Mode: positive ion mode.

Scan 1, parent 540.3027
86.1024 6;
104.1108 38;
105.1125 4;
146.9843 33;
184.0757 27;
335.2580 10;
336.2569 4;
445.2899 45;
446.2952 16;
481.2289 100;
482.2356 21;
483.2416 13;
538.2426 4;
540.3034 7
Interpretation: Ion formula probably C26H48NNaO7P+. It comes off at 365 s.

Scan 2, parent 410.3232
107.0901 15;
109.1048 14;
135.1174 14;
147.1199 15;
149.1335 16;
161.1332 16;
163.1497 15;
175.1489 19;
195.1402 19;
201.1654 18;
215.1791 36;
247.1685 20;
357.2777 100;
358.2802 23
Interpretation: The ion is C24H44NO4+. It comes off at 370 s.

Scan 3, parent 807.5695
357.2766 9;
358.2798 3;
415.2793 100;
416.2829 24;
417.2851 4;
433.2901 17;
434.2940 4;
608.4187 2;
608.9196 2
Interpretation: The ion is C48H80NaO8+. This scan alone may not settle the call. It comes off at 371 s.

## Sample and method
Species: Mus musculus
MS platform: maXis 4G
Preparation in this study: Samples extracted with methanol-water (7:3) with sulfadimethoxine internal standard; reverse phase C18 LC-MS on a maXis qTOF, positive electrospray.
Extract: methanol-water (7:3)
Material: jejunum
Treatment: PLT bile acid gavage
Study: Bile acids gavage experiment
Keywords: bile acids, mice
